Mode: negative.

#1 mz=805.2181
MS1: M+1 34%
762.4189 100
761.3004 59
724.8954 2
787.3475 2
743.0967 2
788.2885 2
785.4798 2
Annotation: Tentative composition C37H41O20-. This scan alone may not settle the call. Some main peaks are unassigned, so the spectrum may be mixed. It comes off at 3238 s. CE 35.

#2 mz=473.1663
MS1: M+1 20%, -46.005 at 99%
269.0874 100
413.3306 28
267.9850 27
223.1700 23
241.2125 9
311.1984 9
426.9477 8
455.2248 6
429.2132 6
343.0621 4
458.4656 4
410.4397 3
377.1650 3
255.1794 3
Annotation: Tentative composition C21H29O12-. It comes off at 3171 s. CE 35.
Assigned peaks: m/z 269.0874 C9H17O9-; m/z 223.1700 C14H23O2-

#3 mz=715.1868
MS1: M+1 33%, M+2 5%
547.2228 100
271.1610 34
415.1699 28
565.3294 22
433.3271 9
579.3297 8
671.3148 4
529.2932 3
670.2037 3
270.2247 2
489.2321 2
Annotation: Tentative composition C34H35O17-. This scan alone may not settle the call. It comes off at 3154 s. CE 35.

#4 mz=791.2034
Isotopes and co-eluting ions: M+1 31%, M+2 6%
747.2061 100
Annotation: Tentative composition C36H39O20-. This scan alone may not settle the call. It comes off at 3138 s. CE 35.

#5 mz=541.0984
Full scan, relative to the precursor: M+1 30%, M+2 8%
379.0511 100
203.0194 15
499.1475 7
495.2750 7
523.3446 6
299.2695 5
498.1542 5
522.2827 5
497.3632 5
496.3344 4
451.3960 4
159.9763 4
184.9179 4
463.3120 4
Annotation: Tentative composition C26H21O13-. It comes off at 3178 s. CE 35.

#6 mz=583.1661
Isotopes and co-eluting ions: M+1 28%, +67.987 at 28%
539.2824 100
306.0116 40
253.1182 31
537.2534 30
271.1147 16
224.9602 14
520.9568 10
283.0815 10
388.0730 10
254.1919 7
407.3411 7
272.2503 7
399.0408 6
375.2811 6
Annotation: Tentative composition C26H31O15-. This scan alone may not settle the call. Some main peaks are unassigned, so the spectrum may be mixed. It comes off at 3182 s. CE 35.

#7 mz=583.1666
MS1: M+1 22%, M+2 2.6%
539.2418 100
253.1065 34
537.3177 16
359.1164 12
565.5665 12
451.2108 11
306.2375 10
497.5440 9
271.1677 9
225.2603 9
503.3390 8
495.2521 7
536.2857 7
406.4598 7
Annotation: Tentative composition C26H31O15-. This scan alone may not settle the call. Some main peaks are unassigned, so the spectrum may be mixed. It comes off at 3183 s. CE 35.

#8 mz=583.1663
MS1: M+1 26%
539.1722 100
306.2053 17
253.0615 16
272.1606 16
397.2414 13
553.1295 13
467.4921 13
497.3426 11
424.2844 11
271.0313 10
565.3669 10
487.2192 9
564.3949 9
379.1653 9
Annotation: Tentative composition C26H31O15-. It comes off at 3208 s. CE 35.

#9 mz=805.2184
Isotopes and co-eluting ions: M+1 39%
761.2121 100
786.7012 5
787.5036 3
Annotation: Tentative composition C37H41O20-. This scan alone may not settle the call. Some main peaks are unassigned, so the spectrum may be mixed. It comes off at 3236 s. CE 35.

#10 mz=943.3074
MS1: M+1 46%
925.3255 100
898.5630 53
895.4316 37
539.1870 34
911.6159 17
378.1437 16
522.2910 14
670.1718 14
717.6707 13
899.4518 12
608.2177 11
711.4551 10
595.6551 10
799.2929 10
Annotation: Tentative composition C42H55O24-. Some main peaks are unassigned, so the spectrum may be mixed. It comes off at 3170 s. CE 35.

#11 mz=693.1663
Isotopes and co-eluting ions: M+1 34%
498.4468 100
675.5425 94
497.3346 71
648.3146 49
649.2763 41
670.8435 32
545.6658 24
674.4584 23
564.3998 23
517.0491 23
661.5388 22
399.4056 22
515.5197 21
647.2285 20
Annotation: Tentative composition C31H33O18-. Some main peaks are unassigned, so the spectrum may be mixed. It comes off at 3150 s. CE 35.

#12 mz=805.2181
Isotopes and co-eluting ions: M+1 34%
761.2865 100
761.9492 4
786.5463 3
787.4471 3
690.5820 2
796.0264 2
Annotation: Tentative composition C37H41O20-. This scan alone may not settle the call. Some main peaks are unassigned, so the spectrum may be mixed. It comes off at 3238 s. CE 35.

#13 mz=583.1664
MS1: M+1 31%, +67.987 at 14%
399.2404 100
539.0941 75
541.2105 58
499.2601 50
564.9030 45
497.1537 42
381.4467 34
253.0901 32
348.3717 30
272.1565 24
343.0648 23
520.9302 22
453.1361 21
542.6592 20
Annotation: Tentative composition C26H31O15-. Some main peaks are unassigned, so the spectrum may be mixed. It comes off at 3214 s. CE 35.

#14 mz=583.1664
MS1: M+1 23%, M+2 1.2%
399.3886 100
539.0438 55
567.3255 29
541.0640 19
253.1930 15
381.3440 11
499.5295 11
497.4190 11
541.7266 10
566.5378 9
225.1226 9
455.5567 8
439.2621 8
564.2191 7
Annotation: Tentative composition C26H31O15-. This scan alone may not settle the call. Some main peaks are unassigned, so the spectrum may be mixed. It comes off at 3212 s. CE 35.

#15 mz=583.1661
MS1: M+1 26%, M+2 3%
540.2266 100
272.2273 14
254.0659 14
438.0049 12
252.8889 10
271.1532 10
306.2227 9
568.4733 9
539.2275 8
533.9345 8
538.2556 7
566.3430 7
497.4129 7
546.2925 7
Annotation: Tentative composition C26H31O15-. This scan alone may not settle the call. Some main peaks are unassigned, so the spectrum may be mixed. It comes off at 3190 s. CE 35.

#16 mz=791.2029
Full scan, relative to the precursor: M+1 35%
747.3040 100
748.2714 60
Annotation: Tentative composition C36H39O20-. This scan alone may not settle the call. Some main peaks are unassigned, so the spectrum may be mixed. It comes off at 3145 s. CE 35.

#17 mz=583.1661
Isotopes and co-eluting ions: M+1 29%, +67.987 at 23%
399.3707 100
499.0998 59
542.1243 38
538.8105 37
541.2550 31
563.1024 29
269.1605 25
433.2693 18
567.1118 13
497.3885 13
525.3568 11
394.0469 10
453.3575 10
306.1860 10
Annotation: Tentative composition C26H31O15-. This scan alone may not settle the call. Some main peaks are unassigned, so the spectrum may be mixed. It comes off at 3216 s. CE 35.

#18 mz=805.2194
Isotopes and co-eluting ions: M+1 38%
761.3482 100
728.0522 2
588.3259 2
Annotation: Tentative composition C37H41O20-. This scan alone may not settle the call. Some main peaks are unassigned, so the spectrum may be mixed. It comes off at 3235 s. CE 35.

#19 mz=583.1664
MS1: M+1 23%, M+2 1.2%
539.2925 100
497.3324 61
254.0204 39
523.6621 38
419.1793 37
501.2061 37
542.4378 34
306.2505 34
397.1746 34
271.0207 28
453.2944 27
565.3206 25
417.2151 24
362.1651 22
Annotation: Tentative composition C26H31O15-. This scan alone may not settle the call. Some main peaks are unassigned, so the spectrum may be mixed. It comes off at 3210 s. CE 35.

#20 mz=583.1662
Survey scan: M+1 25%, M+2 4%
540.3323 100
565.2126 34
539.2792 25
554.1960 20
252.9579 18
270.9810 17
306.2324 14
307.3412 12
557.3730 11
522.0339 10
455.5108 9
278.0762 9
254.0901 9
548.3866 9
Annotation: Tentative composition C26H31O15-. This scan alone may not settle the call. Some main peaks are unassigned, so the spectrum may be mixed. It comes off at 3188 s. CE 35.

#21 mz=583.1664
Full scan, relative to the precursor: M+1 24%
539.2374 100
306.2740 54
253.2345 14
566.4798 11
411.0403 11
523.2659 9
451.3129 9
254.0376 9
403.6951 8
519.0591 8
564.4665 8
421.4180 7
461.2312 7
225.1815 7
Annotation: Tentative composition C26H31O15-. This scan alone may not settle the call. Some main peaks are unassigned, so the spectrum may be mixed. It comes off at 3206 s. CE 35.

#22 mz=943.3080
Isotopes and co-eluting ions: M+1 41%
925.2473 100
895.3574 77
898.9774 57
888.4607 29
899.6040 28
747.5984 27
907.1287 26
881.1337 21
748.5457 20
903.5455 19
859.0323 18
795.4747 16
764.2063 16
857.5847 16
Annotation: Tentative composition C42H55O24-. Some main peaks are unassigned, so the spectrum may be mixed. It comes off at 3174 s. CE 35.

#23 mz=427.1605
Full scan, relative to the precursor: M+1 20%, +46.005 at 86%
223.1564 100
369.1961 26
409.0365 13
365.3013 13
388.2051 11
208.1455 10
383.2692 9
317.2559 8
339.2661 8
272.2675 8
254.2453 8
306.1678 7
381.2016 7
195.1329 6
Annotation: Formula candidates: C22H24FN4O2S- (score 0.19, explains 36%). It comes off at 3164 s. CE 35.

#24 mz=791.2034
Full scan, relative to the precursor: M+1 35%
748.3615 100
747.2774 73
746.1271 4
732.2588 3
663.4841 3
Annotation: Tentative composition C36H39O20-. This scan alone may not settle the call. Some main peaks are unassigned, so the spectrum may be mixed. It comes off at 3143 s. CE 35.

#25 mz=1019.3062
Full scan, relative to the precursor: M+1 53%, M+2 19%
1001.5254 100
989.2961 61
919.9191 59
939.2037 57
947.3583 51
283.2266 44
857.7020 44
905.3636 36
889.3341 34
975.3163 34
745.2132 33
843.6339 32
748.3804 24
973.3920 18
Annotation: Mass differences fit CH2O to 989.2961, CO2 to 975.3163. It comes off at 3193 s. CE 35.

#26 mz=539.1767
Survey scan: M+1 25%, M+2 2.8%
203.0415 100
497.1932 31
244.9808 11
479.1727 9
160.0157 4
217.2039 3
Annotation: C25H31O13-; most likely C25H32O13 as [M-H]-. No structure assigned. This scan alone may not settle the call. It comes off at 3192 s. CE 35.
Assigned peaks: m/z 203.0415 C4H11O9-

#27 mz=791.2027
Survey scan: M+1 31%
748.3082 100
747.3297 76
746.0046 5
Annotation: Tentative composition C36H39O20-. This scan alone may not settle the call. Some main peaks are unassigned, so the spectrum may be mixed. It comes off at 3141 s. CE 35.

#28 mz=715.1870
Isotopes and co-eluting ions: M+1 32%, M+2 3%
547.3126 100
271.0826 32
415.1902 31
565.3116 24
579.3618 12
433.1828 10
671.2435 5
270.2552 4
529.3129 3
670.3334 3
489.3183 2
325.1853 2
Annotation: Tentative composition C34H35O17-. This scan alone may not settle the call. Some main peaks are unassigned, so the spectrum may be mixed. It comes off at 3159 s. CE 35.

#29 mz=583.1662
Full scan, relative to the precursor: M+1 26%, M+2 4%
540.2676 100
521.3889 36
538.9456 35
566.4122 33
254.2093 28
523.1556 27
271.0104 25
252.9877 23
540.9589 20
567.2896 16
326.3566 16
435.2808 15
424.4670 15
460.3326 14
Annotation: Tentative composition C26H31O15-. Some main peaks are unassigned, so the spectrum may be mixed. It comes off at 3186 s. CE 35.

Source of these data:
Listed for the study as a whole: Petroselinum crispum, blank sample
Instrument: LTQ-FT (Thermo Fisher Scientific)
Run details: treatment: cultivation shelf grown; cultivar: Paramount; organism: Petroselinum crispum; tissue: root
Dataset: LC-MS analysis of parsley
